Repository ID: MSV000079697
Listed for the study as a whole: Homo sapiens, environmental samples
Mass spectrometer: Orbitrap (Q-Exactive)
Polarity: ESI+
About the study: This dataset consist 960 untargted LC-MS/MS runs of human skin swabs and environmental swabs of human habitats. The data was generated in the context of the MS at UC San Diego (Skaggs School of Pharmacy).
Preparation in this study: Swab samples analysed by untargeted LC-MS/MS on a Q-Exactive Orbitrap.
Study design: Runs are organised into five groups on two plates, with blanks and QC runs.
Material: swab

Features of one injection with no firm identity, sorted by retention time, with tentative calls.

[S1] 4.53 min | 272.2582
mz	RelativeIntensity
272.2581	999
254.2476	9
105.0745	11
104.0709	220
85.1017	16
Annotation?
[M+H]+ of C16H33NO2; probably 2-(Dodecyldimethylammonio)acetate, CCCCCCCCCCCC[N+](C)(C)CC(=O)[O-] or a near isomer. Estimated probability 0.79.
Ranked candidates for C16H33NO2 [M+H]+: 0.79 2-(Dodecyldimethylammonio)acetate, CCCCCCCCCCCC[N+](C)(C)CC(=O)[O-]; 0.21 not listed
Peak assignments: 85.1017 C6H13+ (C10H21NO2 lost); 104.0709 C4H10NO2+ (C12H24 lost); 254.2476 C16H32NO+ (H2O lost); 272.2581 C16H34NO2+ precursor

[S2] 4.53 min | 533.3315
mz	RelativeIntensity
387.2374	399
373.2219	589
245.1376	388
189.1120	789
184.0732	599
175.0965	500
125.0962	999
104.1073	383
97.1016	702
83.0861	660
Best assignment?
Small ions: 125.0962 C8H13O+, 104.1073 C5H14NO+, 97.1016 C7H13+, 83.0861 C6H11+. Possible markers: 104.1073 (choline).

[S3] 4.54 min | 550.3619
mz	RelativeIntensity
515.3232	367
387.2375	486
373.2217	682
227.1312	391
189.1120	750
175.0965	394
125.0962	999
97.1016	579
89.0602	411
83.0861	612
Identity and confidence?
Small ions: 125.0962 C8H13O+, 97.1016 C7H13+, 89.0602 C4H9O2+, 83.0861 C6H11+. Possible markers: 89.0602 (polyethylene glycol unit).

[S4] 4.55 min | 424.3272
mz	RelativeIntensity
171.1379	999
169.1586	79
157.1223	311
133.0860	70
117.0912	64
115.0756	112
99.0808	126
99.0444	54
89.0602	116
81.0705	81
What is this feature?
Best ion formula, uncertain: C21H46NO7+. This scan alone may not settle the call. Estimated probability 0.67.
Ranked candidates for C21H42O7 [M+NH4]+: 0.11 C=CCOCC(C)OCC(C)OCC(C)OCC(C)OCC(C)OCC(C)O; 0.03 C=CCOCCCOCCCOCCCOCCCOCCCOCCCO (in silico); 0.86 not listed
Peak assignments: 81.0705 C6H9+; 89.0602 C4H9O2+; 99.0444 C5H7O2+; 99.0808 C6H11O+; 115.0756 C6H11O2+; 117.0912 C6H13O2+; 157.1223 C9H17O2+; 169.1586 C11H21O+; 171.1379 C10H19O2+

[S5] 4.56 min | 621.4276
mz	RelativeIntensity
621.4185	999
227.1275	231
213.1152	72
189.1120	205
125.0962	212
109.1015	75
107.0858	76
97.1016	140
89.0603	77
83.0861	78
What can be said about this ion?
Small ions: 125.0962 C8H13O+, 109.1015 C8H13+, 107.0858 C8H11+, 97.1016 C7H13+, 89.0603 C4H9O2+, 83.0861 C6H11+. Possible markers: 89.0603 (polyethylene glycol unit).

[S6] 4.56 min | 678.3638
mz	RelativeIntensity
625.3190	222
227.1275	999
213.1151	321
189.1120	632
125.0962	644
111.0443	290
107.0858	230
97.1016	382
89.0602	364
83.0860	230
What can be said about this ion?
Tentative formulas, best first: C39H52NO9+ 0.36. Small ions: 125.0962 C8H13O+, 111.0443 C6H7O2+, 107.0858 C8H11+, 97.1016 C7H13+, 89.0602 C4H9O2+, 83.0860 C6H11+. Possible markers: 89.0602 (polyethylene glycol unit).

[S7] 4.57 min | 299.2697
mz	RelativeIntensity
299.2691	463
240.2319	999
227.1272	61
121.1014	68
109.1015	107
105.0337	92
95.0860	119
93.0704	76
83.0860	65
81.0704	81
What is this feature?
Best ion formula, uncertain: C17H35N2O2+. Estimated probability 0.77.
Peak assignments: 81.0704 C6H9+; 83.0860 C6H11+; 93.0704 C7H9+; 95.0860 C7H11+; 105.0337 C7H5O+ (C10H30N2O lost); 109.1015 C8H13+ (C9H22N2O2 lost); 121.1014 C9H13+ (C8H22N2O2 lost); 240.2319 C15H30NO+ (C2H5NO lost); 299.2691 C17H35N2O2+ precursor

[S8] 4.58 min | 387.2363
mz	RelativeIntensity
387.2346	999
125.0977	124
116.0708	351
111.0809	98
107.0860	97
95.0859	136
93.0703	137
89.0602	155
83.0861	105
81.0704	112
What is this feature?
Small ions: 116.0708 C5H10NO2+, 111.0809 C7H11O+, 107.0860 C8H11+, 95.0859 C7H11+, 93.0703 C7H9+, 89.0602 C4H9O2+, 83.0861 C6H11+, 81.0704 C6H9+. Possible markers: 89.0602 (polyethylene glycol unit).

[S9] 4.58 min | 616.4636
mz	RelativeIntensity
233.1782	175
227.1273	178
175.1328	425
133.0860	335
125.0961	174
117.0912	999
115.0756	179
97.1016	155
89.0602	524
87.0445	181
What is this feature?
Tentatively PPG (10), CC(O)COC(C)COC(C)COC(C)COC(C)COC(C)COC(C)COC(C)COC(C)COC(C)CO or a related isomer (C30H62O11, [M+NH4]+). Estimated probability 0.51.
Ranked candidates for C30H62O11 [M+NH4]+: 0.18 PPG (10), CC(O)COC(C)COC(C)COC(C)COC(C)COC(C)COC(C)COC(C)COC(C)COC(C)CO; 0.82 not listed
Peak assignments: 87.0445 C4H7O2+; 89.0602 C4H9O2+; 97.1016 C7H13+; 115.0756 C6H11O2+; 117.0912 C6H13O2+; 125.0961 C8H13O+; 175.1328 C9H19O3+; 227.1273 C12H19O4+; 233.1782 C15H23NO+•

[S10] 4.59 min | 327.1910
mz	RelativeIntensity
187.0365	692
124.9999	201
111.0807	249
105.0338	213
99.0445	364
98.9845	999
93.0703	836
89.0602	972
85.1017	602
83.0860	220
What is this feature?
Small ions: 111.0807 C7H11O+, 99.0445 C5H7O2+, 93.0703 C7H9+, 89.0602 C4H9O2+, 85.1017 C6H13+, 83.0860 C6H11+. Possible markers: 89.0602 (polyethylene glycol unit).

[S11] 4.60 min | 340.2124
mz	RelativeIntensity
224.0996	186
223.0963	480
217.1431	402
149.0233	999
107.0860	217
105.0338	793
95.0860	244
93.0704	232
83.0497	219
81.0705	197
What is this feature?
Best ion formula, uncertain: C18H30NO5+. Estimated probability 0.81.
Peak assignments: 81.0705 C6H9+; 83.0497 C5H7O+; 93.0704 C7H9+; 95.0860 C7H11+; 105.0338 C7H5O+; 107.0860 C8H11+; 149.0233 C8H5O3+ (C10H25NO2 lost); 217.1431 C11H21O4+ (C7H9NO lost); 223.0963 C12H15O4+ (C6H15NO lost)

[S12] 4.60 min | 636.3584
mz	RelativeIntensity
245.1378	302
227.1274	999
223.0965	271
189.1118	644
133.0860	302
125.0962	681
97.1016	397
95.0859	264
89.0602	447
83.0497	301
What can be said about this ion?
Best ion formula, uncertain: C30H54NO13+. Estimated probability 0.86.
Peak assignments: 83.0497 C5H7O+; 89.0602 C4H9O2+; 95.0859 C7H11+; 97.1016 C7H13+; 125.0962 C8H13O+; 189.1118 C9H17O4+; 223.0965 C12H15O4+; 227.1274 C12H19O4+; 245.1378 C12H21O5+

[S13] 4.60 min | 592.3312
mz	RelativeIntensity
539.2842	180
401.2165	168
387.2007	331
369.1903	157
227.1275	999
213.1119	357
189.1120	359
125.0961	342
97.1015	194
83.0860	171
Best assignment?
Best ion formula, uncertain: C28H50NO12+.
Peak assignments: 83.0860 C6H11+; 97.1015 C7H13+; 125.0961 C8H13O+; 189.1120 C9H17O4+; 213.1119 C11H17O4+; 227.1275 C12H19O4+; 369.1903 C19H29O7+; 387.2007 C19H31O8+; 401.2165 C20H33O8+ (C8H17NO4 lost); 539.2842 C28H43O10+ (2 H2O + NH3 lost)

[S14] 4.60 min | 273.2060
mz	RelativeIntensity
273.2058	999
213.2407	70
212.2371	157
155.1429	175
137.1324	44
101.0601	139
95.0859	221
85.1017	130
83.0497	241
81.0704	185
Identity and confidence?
Ion C15H29O4+, likely [M+H]+ of C15H28O4; structure open. Estimated probability 0.81.
Peak assignments: 81.0704 C6H9+ (C9H20O4 lost); 83.0497 C5H7O+ (C10H22O3 lost); 85.1017 C6H13+ (C9H16O4 lost); 95.0859 C7H11+ (C8H18O4 lost); 101.0601 C5H9O2+ (C10H20O2 lost); 137.1324 C10H17+ (C5H12O4 lost); 155.1429 C10H19O+ (C5H10O3 lost); 273.2058 C15H29O4+ precursor

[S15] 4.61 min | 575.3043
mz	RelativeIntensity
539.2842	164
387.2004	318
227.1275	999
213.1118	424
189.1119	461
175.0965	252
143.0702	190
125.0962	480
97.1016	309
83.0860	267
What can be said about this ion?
Best ion formula, uncertain: C28H47O12+.
Peak assignments: 83.0860 C6H11+; 97.1016 C7H13+; 125.0962 C8H13O+; 143.0702 C7H11O3+; 175.0965 C8H15O4+; 189.1119 C9H17O4+; 213.1118 C11H17O4+; 227.1275 C12H19O4+; 387.2004 C19H31O8+ (C9H16O4 lost); 539.2842 C28H43O10+ (2 H2O lost)

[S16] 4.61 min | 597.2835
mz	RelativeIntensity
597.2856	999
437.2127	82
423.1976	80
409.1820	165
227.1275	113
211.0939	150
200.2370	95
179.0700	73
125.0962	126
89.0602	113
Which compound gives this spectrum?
Small ions: 125.0962 C8H13O+, 89.0602 C4H9O2+. Possible markers: 89.0602 (polyethylene glycol unit).

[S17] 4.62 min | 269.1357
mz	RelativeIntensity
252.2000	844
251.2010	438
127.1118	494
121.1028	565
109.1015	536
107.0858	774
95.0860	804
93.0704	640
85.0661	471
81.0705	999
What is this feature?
Small ions: 127.1118 C8H15O+, 109.1015 C8H13+, 107.0858 C8H11+, 95.0860 C7H11+, 93.0704 C7H9+, 81.0705 C6H9+.

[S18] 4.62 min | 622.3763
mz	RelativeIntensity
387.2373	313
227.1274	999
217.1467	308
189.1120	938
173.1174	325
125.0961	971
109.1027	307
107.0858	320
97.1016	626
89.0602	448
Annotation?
Best ion formula, uncertain: C30H56NO12+. This scan alone may not settle the call. Estimated probability 0.60.
Peak assignments: 89.0602 C4H9O2+; 97.1016 C7H13+; 107.0858 C8H11+; 125.0961 C8H13O+; 173.1174 C9H17O3+; 189.1120 C9H17O4+; 217.1467 C14H19NO+•; 227.1274 C12H19O4+; 387.2373 C20H35O7+

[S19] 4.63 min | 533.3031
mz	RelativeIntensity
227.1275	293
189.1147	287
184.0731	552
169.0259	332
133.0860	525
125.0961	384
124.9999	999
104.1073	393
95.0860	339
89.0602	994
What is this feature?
Small ions: 125.0961 C8H13O+, 104.1073 C5H14NO+, 95.0860 C7H11+, 89.0602 C4H9O2+. Possible markers: 104.1073 (choline), 89.0602 (polyethylene glycol unit).

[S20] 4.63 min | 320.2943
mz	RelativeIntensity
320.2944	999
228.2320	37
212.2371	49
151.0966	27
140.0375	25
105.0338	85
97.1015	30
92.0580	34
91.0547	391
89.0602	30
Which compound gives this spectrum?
Ion C21H38NO+, likely [M]+ of C21H38NO; structure open. Estimated probability 0.76.
Ranked candidates for C21H38NO [M]+: 0.41 benzyl-(2-hydroxydodecyl)-dimethylazanium, CCCCCCCCCCC(O)C[N+](C)(C)Cc1ccccc1; 0.59 not listed
Peak assignments: 91.0547 C7H7+; 97.1015 C7H13+; 105.0338 C7H5O+; 212.2371 C14H30N+ (C7H8O lost); 228.2320 C14H30NO+ (C7H8 lost); 320.2944 C21H38NO+ precursor

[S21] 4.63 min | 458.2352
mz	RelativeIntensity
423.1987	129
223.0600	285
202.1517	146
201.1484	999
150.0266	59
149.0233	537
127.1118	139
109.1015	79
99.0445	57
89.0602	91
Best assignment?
Neutral losses: H2O + NH3 to 423.1987. Small ions: 127.1118 C8H15O+, 109.1015 C8H13+, 99.0445 C5H7O2+, 89.0602 C4H9O2+.

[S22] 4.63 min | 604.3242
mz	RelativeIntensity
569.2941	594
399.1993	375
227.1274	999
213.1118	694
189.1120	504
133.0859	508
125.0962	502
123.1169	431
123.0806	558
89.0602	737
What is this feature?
Small ions: 125.0962 C8H13O+, 123.1169 C9H15+, 123.0806 C8H11O+, 89.0602 C4H9O2+. Possible markers: 89.0602 (polyethylene glycol unit).

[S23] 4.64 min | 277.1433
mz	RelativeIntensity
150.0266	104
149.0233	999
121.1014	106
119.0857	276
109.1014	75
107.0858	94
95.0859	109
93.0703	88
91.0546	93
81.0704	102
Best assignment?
Best ion formula, uncertain: C16H21O4+. This spectrum alone may not be enough to confirm it. Estimated probability 0.68.
Peak assignments: 81.0704 C6H9+ (C10H12O4 lost); 91.0546 C7H7+ (C9H14O4 lost); 93.0703 C7H9+ (C9H12O4 lost); 95.0859 C7H11+ (C9H10O4 lost); 107.0858 C8H11+ (C8H10O4 lost); 109.1014 C8H13+ (C8H8O4 lost); 119.0857 C9H11+ (C7H10O4 lost); 121.1014 C9H13+ (C7H8O4 lost); 149.0233 C8H5O3+ (C8H16O lost)

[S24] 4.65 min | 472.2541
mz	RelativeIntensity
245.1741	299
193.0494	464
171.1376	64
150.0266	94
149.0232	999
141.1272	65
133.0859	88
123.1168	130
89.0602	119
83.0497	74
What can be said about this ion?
Best ion formula, uncertain: C23H38NO9+. Estimated probability 0.60.
Peak assignments: 83.0497 C5H7O+; 89.0602 C4H9O2+; 123.1168 C9H15+; 141.1272 C9H17O+; 149.0232 C8H5O3+; 171.1376 C10H19O2+; 193.0494 C10H9O4+; 245.1741 C13H25O4+

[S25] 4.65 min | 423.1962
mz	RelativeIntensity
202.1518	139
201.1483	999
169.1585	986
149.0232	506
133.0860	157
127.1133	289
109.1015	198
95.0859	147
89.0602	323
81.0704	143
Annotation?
Small ions: 109.1015 C8H13+, 95.0859 C7H11+, 89.0602 C4H9O2+, 81.0704 C6H9+. Possible markers: 89.0602 (polyethylene glycol unit).

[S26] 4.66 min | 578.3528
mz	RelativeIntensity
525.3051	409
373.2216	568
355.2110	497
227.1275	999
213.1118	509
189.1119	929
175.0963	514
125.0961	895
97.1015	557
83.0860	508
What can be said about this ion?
Best ion formula, uncertain: C28H52NO11+.
Peak assignments: 83.0860 C6H11+; 97.1015 C7H13+; 125.0961 C8H13O+; 175.0963 C8H15O4+; 189.1119 C9H17O4+; 213.1118 C11H17O4+; 227.1275 C12H19O4+; 355.2110 C19H31O6+; 373.2216 C19H33O7+; 525.3051 C28H45O9+ (2 H2O + NH3 lost)

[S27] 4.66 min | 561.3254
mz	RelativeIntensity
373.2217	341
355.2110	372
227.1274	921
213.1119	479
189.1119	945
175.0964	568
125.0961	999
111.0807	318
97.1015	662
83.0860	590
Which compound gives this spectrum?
Best ion formula, uncertain: C28H49O11+.
Peak assignments: 83.0860 C6H11+; 97.1015 C7H13+; 111.0807 C7H11O+; 125.0961 C8H13O+; 175.0964 C8H15O4+; 189.1119 C9H17O4+; 213.1119 C11H17O4+; 227.1274 C12H19O4+; 355.2110 C19H31O6+; 373.2217 C19H33O7+ (C9H16O4 lost)

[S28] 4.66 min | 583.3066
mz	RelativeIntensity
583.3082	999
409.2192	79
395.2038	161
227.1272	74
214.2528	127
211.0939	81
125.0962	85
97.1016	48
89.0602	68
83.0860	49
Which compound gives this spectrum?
Best ion formula, uncertain: C28H48NaO11+. Estimated probability 0.57.
Peak assignments: 83.0860 C6H11+; 89.0602 C4H9O2+; 97.1016 C7H13+; 125.0962 C8H13O+; 211.0939 C9H16NaO4+; 227.1272 C12H19O4+; 395.2038 C19H32NaO7+ (C9H16O4 lost); 409.2192 C20H34NaO7+ (C8H14O4 lost); 583.3082 C28H48NaO11+ precursor

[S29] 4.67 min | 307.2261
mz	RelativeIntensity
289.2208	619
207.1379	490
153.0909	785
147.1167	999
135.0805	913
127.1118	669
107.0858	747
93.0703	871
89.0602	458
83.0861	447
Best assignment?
Ion C19H31O3+, likely [M+H]+ of C19H30O3; structure open. Estimated probability 0.79.
Peak assignments: 83.0861 C6H11+; 93.0703 C7H9+; 107.0858 C8H11+; 127.1118 C8H15O+ (C11H16O2 lost); 135.0805 C9H11O+ (C10H20O2 lost); 147.1167 C11H15+ (C8H16O3 lost); 153.0909 C9H13O2+ (C10H18O lost); 207.1379 C13H19O2+ (C6H12O lost)

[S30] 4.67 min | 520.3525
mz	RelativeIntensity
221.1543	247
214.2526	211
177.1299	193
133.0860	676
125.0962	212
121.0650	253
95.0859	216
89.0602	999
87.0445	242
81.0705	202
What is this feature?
Small ions: 125.0962 C8H13O+, 121.0650 C8H9O+, 95.0859 C7H11+, 89.0602 C4H9O2+, 87.0445 C4H7O2+, 81.0705 C6H9+. Possible markers: 89.0602 (polyethylene glycol unit).

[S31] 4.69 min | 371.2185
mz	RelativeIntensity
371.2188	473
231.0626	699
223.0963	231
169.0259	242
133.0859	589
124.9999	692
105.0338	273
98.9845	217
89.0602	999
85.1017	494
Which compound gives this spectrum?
Ion C16H36O7P+, likely [M+H]+ of C16H35O7P; structure open. Estimated probability 0.81.
Ranked candidates for C16H35O7P [M+H]+: 0.21 2-[2-(2-decoxyethoxy)ethoxy]ethyl dihydrogen phosphate, CCCCCCCCCCOCCOCCOCCOP(=O)(O)O (in silico); 0.79 not listed
Peak assignments: 85.1017 C6H13+; 89.0602 C4H9O2+; 98.9845 H4O4P+; 105.0338 C7H5O+; 124.9999 C2H6O4P+; 169.0259 C4H10O5P+; 231.0626 C6H16O7P+ (C10H20 lost); 371.2188 C16H36O7P+ precursor

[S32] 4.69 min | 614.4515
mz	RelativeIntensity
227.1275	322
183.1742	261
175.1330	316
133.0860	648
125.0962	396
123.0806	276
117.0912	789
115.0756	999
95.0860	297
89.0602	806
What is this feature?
Small ions: 125.0962 C8H13O+, 123.0806 C8H11O+, 117.0912 C6H13O2+, 115.0756 C6H11O2+, 95.0860 C7H11+, 89.0602 C4H9O2+. Possible markers: 89.0602 (polyethylene glycol unit).

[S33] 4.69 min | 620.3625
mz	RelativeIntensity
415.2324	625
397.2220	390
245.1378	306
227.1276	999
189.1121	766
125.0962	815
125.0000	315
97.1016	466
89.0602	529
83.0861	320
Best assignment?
Best ion formula, uncertain: C30H54NO12+. Estimated probability 0.85.
Peak assignments: 83.0861 C6H11+; 89.0602 C4H9O2+; 97.1016 C7H13+; 125.0962 C8H13O+; 189.1121 C9H17O4+; 227.1276 C12H19O4+; 245.1378 C12H21O5+; 397.2220 C21H33O7+; 415.2324 C21H35O8+

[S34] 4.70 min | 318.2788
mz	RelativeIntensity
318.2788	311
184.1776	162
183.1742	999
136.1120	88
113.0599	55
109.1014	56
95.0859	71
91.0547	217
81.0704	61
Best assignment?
Ion C21H36NO+, likely [M]+ of C21H36NO; structure open. Estimated probability 0.80.
Ranked candidates for C21H36NO [M]+: 0.13 CCCCCCCCC(=O)CCC[N+](C)(C)Cc1ccccc1 (in silico); 0.87 not listed
Peak assignments: 81.0704 C6H9+; 91.0547 C7H7+; 95.0859 C7H11+; 109.1014 C8H13+; 136.1120 C9H14N+ (C12H22O lost); 183.1742 C12H23O+ (C9H13N lost); 318.2788 C21H36NO+ precursor
